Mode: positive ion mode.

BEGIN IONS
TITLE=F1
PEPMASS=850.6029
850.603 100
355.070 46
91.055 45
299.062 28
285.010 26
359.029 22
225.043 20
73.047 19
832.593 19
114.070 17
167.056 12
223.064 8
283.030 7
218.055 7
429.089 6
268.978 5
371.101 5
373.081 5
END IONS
Reads as siloxane background ion. Elutes at 1406 s.

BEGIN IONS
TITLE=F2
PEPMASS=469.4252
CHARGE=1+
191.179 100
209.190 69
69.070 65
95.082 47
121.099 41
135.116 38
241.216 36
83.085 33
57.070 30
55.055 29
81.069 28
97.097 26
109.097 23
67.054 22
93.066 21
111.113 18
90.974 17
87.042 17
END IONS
Ion C29H57O4+, likely [M+H]+ of C29H56O4; structure open. Likely class: Fatty Acyls. Elutes at 1418 s.
Assigned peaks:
- 55.055 C4H7+
- 57.070 C4H9+
- 67.054 C5H7+
- 69.070 C5H9+
- 81.069 C6H9+
- 83.085 C6H11+
- 135.116 C10H15+
- 191.179 C14H23+
- 209.190 C14H25O+
- 241.216 C15H29O2+

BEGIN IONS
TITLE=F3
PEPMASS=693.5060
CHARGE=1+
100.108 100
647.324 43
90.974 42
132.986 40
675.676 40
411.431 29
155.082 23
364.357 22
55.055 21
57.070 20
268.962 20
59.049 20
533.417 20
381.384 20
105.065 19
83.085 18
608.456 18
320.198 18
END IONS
Best ion formula, uncertain: C39H74KO7+. Another ion of the same compound would help confirm this. Elutes at 1415 s.

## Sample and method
Organism or sample type: Caenorhabditis elegans
Acquired on: Q Exactive HF
Genotype: cest-33 mutant
Material: spent medium (exo-metabolome)
Method: positive ion mode
Data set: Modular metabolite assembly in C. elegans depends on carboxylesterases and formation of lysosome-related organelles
Tags: metabolomics, C. elegans, carboxylesterase, biosynthesis, Lysosome related organelles, Gut granules
